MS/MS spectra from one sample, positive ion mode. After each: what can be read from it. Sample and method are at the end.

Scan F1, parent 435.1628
171.0969:1.94 <C7H16NaO3+>
189.1097:2.25 <C9H17O4+>
227.1262:10.38
245.1374:9.80
397.2204:3.15
415.2341:8.39
416.2349:1.73
433.2177:1.82
433.2563:2.35
435.1631:100.00 <precursor>
Assignment: Tentative composition C20H28NaO9+. This scan alone may not settle the call. Estimated probability 0.75. Eluted at 208 s.

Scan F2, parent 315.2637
149.0555:31.88
150.0580:5.06
212.1987:100.00 <C13H26NO+>
213.2006:15.92
315.2649:4.02 <precursor>
Assignment: [M+H]+ of C17H34N2O3; best candidate, uncertain: carboxymethyl-[3-(decanoylamino)propyl]-dimethylazanium, CCCCCCCCCC(=O)NCCC[N+](C)(C)CC(=O)O. This scan alone may not settle the call. Estimated probability 0.68. Eluted at 199 s.
Ranked candidates for C17H35N2O3 [M+H]+: carboxymethyl-[3-(decanoylamino)propyl]-dimethylazanium, CCCCCCCCCC(=O)NCCC[N+](C)(C)CC(=O)O: 0.68 | other: 0.32

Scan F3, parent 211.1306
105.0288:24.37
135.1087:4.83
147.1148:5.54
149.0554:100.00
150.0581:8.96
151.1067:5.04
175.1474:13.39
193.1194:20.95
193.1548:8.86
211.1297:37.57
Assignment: Ion formula C12H19O3+; adduct and structure open. This scan alone may not settle the call. Much of the strong signal is not assigned to this ion. Eluted at 213 s.

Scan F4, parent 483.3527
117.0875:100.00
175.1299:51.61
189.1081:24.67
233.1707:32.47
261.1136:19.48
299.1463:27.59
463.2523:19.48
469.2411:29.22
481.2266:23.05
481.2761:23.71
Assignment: Tentative composition C24H51O9+. This scan alone may not settle the call. Much of the strong signal is not assigned to this ion. Eluted at 214 s.

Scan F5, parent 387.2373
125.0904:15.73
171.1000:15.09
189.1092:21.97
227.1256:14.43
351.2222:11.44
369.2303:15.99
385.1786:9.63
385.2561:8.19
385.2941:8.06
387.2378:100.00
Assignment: Ion formula C20H35O7+; adduct and structure open. Another ion of the same compound would help confirm this. Eluted at 202 s.

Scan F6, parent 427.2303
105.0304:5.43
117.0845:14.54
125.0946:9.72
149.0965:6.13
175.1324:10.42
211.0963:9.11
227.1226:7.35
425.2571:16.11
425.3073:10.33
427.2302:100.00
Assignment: Ion formula C20H36NaO8+; adduct and structure open. Another ion of the same compound would help confirm this. Eluted at 202 s.

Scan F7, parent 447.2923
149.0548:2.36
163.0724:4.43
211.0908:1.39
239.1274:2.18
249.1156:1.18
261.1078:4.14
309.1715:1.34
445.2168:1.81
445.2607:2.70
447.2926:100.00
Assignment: Tentative composition C21H44NaO8+. Another ion of the same compound would help confirm this. Eluted at 202 s.

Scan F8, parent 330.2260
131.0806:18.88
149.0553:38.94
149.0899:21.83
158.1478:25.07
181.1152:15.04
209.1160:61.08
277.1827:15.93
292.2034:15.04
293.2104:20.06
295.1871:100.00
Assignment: Tentative composition C17H32NO5+. This scan alone may not settle the call. Much of the strong signal is not assigned to this ion. Eluted at 197 s.

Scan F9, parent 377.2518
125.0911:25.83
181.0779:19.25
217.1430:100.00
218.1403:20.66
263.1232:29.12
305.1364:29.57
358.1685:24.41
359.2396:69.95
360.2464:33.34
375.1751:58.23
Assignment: Ion formula C19H37O7+; adduct and structure open. This scan alone may not settle the call. Eluted at 196 s.

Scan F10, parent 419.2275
125.0923:16.49
171.0989:13.95
189.1109:8.72 <C9H17O4+>
213.1111:30.44 <C11H17O4+>
227.1263:47.68 <C12H19O4+>
231.1212:30.96 <C11H19O5+>
245.1378:29.37 <C12H21O5+>
383.2072:28.34 <C20H31O7+ (loss of 2 H2O)>
401.2159:100.00 <C20H33O8+ (loss of H2O)>
402.2282:15.62
Assignment: Tentative composition C20H35O9+. Eluted at 202 s.

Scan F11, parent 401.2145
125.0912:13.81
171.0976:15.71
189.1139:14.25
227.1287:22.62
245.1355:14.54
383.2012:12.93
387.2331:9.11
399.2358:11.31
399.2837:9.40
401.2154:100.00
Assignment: Tentative composition C20H33O8+. Another ion of the same compound would help confirm this. Eluted at 201 s.

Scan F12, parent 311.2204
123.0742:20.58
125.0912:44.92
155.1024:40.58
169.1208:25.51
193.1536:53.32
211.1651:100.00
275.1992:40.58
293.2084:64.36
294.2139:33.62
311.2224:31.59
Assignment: Tentative composition C18H31O4+. This scan alone may not settle the call. Much of the strong signal is not assigned to this ion. Eluted at 193 s.

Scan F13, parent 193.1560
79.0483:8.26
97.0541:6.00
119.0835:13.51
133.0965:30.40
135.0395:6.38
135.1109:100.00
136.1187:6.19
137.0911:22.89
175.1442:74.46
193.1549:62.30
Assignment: Candidate ion formulas, none certain: C8H21N2O3+, score 0.49. Neutral losses: H2O to 175.1442. Eluted at 198 s.

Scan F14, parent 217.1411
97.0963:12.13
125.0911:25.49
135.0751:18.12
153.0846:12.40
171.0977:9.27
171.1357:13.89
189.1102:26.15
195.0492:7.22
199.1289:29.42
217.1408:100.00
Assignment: Tentative composition C11H21O4+. This scan alone may not settle the call. Eluted at 212 s.

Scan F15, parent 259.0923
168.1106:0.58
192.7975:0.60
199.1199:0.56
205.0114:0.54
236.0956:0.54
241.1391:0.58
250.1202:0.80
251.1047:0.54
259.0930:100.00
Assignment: Tentative composition C13H16NaO4+. This scan alone may not settle the call. Eluted at 209 s.

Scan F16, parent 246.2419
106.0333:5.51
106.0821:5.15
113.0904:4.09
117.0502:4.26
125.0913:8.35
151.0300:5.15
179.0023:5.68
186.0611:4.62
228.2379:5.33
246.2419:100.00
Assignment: Tentative composition C14H32NO2+. This scan alone may not settle the call. Eluted at 203 s.

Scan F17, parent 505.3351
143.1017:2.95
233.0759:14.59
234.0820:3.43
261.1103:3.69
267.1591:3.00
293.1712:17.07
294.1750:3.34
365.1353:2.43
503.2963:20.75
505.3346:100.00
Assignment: Tentative composition C24H50NaO9+. Another ion of the same compound would help confirm this. Eluted at 215 s.

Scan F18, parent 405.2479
125.0905:17.93
171.0967:13.46
189.1104:12.23 <C9H17O4+>
217.1424:32.03 <C11H21O4+>
227.1247:18.85 <C12H19O4+>
245.1383:43.46 <C12H21O5+>
258.1017:8.03
369.2286:30.10 <C20H33O6+ (loss of 2 H2O)>
387.2383:100.00 <C20H35O7+ (loss of H2O)>
388.2439:28.86
Assignment: Tentative composition C20H37O8+. Eluted at 204 s.

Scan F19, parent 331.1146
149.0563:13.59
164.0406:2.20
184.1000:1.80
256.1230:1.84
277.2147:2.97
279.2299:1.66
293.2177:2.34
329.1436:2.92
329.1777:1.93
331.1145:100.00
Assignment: Ion formula C18H19O6+; adduct and structure open. This scan alone may not settle the call. Eluted at 211 s.

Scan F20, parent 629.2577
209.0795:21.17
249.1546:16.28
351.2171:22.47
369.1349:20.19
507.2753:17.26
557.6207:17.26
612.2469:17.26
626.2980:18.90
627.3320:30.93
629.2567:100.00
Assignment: Tentative composition C33H41O12+. This scan alone may not settle the call. Eluted at 191 s.

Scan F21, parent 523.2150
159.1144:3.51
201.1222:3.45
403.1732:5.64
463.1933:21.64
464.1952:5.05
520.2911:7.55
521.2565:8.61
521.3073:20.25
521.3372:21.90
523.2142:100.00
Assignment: Tentative composition C24H36NaO11+. This scan alone may not settle the call. Eluted at 216 s.

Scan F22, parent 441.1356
139.1084:40.41
156.0063:23.17
233.0771:11.22
268.1183:36.55 <C13H19ClN3O+>
270.1151:8.94 <C13H20NO3S+>
285.0200:100.00 <C10H10ClN4O2S+>
286.0218:11.75
287.0170:31.13
423.1253:69.97 <C19H24ClN4O3S+ (loss of H2O)>
425.1227:22.33
Assignment: Tentative composition C19H26ClN4O4S+. Estimated probability 0.61. Eluted at 212 s.

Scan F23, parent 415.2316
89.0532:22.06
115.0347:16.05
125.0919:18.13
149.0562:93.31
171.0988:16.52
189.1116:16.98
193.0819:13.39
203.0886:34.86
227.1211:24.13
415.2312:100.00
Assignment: Ion formula C21H35O8+; adduct and structure open. This scan alone may not settle the call. Much of the strong signal is not assigned to this ion. Eluted at 208 s.

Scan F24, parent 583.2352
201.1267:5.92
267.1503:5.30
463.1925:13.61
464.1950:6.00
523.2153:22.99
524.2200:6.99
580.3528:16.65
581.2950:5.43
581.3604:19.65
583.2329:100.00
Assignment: Tentative composition C26H40NaO13+. This scan alone may not settle the call. Eluted at 217 s.

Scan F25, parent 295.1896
109.0586:8.89
123.0764:9.20
125.0542:29.15
163.1094:13.50 <C11H15O+>
191.1080:14.88
209.1155:100.00 <C12H17O3+ (loss of C5H10O)>
210.1204:13.95
259.1640:9.97
277.1856:14.42
293.1757:38.04
Assignment: Tentative composition C17H27O4+. Estimated probability 0.63. Eluted at 196 s.

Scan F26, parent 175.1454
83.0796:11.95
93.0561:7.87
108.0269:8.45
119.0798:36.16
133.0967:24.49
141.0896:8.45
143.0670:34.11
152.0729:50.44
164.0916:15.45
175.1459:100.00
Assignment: Neutral losses: C3H6 to 133.0967. Eluted at 198 s.

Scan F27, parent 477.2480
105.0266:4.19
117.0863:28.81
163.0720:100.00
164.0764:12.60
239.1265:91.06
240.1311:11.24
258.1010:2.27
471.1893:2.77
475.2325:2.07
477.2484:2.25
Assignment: Tentative composition C26H37O8+. This scan alone may not settle the call. Much of the strong signal is not assigned to this ion. Eluted at 207 s.

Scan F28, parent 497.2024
175.1098:2.12
259.0925:37.33 <C13H16NaO4+>
260.0974:6.88
261.1079:100.00 <C13H18NaO4+>
262.1119:9.47
377.1559:6.88
437.1764:5.67 <C20H30NaO9+ (loss of C2H4O2)>
495.2607:2.50
495.2920:2.37
497.1979:31.93 <precursor>
Assignment: Tentative composition C22H34NaO11+. This scan alone may not settle the call. Estimated probability 0.71. Eluted at 208 s.

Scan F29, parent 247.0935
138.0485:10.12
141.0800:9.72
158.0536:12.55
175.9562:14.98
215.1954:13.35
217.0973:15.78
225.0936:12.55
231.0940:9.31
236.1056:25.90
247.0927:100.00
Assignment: Tentative composition C12H16NaO4+. This scan alone may not settle the call. Eluted at 193 s.

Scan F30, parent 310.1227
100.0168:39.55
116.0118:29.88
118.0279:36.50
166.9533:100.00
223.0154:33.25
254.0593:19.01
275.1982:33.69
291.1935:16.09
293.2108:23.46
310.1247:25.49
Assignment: Neutral losses: C4H8 to 254.0593. Eluted at 218 s.

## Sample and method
Species: Homo sapiens
Acquired on: maXis
Run details: clinical group: healthy; material: skin
Study: DrugMetabolism
Keywords: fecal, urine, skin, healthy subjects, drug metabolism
